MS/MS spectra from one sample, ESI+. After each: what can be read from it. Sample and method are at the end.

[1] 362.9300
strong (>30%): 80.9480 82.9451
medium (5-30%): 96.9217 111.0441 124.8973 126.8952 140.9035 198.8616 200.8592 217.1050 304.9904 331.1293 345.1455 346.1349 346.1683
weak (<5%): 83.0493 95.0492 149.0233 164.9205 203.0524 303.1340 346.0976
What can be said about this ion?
Reads as inorganic or metal-containing ion. RT = 0.6 min

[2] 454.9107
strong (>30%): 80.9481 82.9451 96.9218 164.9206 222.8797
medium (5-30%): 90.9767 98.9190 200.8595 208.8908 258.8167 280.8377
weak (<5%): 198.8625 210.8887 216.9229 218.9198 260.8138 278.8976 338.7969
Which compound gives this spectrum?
Reads as inorganic or metal-containing ion. RT = 0.6 min

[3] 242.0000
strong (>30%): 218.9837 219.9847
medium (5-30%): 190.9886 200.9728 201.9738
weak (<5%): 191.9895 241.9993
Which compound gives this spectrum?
Reads as inorganic or metal-containing ion. RT = 0.6 min

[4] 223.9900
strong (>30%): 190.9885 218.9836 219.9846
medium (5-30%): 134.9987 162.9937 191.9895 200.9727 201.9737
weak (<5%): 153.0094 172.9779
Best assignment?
Reads as metal adduct ion. RT = 0.6 min

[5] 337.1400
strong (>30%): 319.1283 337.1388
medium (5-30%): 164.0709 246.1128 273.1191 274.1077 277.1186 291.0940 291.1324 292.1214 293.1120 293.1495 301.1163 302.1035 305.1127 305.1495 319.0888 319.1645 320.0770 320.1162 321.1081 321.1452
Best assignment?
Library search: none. No formula scored well. Losses from the precursor: H2O to 319.1283, H2O + NH3 to 302.1035, CO2 to 293.1495, C2H4O2 to 277.1186. RT = 0.7 min

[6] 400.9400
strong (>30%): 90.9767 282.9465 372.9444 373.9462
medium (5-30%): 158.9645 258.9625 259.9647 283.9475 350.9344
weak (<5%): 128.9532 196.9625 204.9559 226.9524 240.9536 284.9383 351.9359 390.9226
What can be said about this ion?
Reads as inorganic or metal-containing ion. RT = 0.6 min

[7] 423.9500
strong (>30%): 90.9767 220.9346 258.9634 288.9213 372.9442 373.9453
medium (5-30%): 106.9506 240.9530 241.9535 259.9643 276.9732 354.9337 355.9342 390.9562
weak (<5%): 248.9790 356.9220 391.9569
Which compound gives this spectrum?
Reads as inorganic or metal-containing ion. A better scan would help confirm this. RT = 0.6 min

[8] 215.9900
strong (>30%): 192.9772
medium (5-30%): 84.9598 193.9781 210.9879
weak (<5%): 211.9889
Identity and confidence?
Reads as inorganic or metal-containing ion. RT = 0.6 min

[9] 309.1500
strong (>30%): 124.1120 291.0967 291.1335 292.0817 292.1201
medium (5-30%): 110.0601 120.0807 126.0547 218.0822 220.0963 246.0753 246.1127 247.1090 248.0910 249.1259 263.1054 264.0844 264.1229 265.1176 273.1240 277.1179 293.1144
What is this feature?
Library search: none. No formula scored well. Small ions: 124.1120 C8H14N+. RT = 0.7 min

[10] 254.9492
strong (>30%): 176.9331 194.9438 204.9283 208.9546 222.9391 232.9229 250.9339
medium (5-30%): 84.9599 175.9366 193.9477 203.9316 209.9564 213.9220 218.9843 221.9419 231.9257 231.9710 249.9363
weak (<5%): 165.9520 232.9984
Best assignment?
Reads as inorganic or metal-containing ion. RT = 0.6 min

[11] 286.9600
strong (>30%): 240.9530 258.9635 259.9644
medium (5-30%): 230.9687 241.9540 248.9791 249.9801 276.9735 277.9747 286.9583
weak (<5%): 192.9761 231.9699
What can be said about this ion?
Reads as inorganic or metal-containing ion. RT = 0.6 min

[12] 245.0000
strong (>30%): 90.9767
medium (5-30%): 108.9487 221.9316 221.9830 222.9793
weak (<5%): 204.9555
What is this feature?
Reads as inorganic or metal-containing ion. A better scan would help confirm this. RT = 0.6 min

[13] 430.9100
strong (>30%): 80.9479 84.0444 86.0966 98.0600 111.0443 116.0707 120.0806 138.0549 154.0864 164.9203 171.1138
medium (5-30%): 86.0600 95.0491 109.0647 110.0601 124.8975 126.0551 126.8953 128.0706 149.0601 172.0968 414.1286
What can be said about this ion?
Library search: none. No formula scored well. Small ions: 120.0806 C8H10N+, 116.0707 C5H10NO2+, 86.0966 C5H12N+, 86.0600 C4H8NO+, 84.0444 C4H6NO+. Commonly read as 120.0806 (phenylalanine immonium), 86.0966 (leucine or isoleucine immonium), 84.0444 (glutamate or glutamine fragment), though other structures fit. RT = 0.6 min

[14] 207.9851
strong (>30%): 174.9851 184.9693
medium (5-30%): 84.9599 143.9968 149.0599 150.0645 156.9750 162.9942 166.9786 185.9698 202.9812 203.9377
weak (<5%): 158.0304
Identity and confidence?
Reads as inorganic or metal-containing ion. RT = 0.6 min

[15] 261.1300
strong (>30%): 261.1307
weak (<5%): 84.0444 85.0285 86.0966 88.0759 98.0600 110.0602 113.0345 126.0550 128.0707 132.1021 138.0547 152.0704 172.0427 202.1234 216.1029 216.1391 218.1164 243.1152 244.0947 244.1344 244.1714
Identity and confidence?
Reads as calcium adduct ion (CaC10H25N2OS+). RT = 0.7 min

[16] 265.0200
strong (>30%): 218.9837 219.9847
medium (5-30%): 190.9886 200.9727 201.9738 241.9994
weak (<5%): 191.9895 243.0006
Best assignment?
Reads as inorganic or metal-containing ion. RT = 0.6 min

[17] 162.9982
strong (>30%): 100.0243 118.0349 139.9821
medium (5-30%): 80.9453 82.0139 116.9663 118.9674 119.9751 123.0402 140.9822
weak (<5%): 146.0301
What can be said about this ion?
Reads as inorganic or metal-containing ion. A better scan would help confirm this. RT = 0.5 min

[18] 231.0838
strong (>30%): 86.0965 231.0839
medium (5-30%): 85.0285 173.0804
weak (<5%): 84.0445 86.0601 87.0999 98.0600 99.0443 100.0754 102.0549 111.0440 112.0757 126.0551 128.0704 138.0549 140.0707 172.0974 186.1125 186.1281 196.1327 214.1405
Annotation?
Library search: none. No formula scored well. Small ions: 102.0549 C4H8NO2+, 86.0601 C4H8NO+, 84.0445 C4H6NO+. RT = 0.7 min

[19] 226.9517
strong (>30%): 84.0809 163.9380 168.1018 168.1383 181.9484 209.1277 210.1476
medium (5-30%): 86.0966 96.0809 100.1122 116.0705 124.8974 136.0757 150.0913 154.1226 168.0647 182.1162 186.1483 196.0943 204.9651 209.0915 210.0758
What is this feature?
Reads as inorganic or metal-containing ion. A better scan would help confirm this. RT = 0.6 min

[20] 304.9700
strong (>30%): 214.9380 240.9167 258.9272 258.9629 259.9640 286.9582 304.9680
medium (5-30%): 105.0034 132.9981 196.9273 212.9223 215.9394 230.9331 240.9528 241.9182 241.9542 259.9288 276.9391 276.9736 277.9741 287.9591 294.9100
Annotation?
Reads as inorganic or metal-containing ion. RT = 0.6 min

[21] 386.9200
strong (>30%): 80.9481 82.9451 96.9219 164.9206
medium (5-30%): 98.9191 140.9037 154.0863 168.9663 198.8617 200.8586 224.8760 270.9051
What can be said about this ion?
Reads as inorganic or metal-containing ion. RT = 0.6 min

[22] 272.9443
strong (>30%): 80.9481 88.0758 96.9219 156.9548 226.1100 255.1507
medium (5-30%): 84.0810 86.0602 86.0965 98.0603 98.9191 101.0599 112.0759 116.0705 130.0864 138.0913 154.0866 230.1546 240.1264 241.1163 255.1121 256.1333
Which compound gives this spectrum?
Reads as inorganic or metal-containing ion. A better scan would help confirm this. RT = 0.6 min

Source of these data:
Source given for the study: environmental samples
Instrument: Q Exactive
Preparation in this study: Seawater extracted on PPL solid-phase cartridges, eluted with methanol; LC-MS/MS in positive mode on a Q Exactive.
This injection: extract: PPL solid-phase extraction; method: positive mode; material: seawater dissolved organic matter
Dataset: Marine DOM Hawaii K-Bay Survey
Keywords: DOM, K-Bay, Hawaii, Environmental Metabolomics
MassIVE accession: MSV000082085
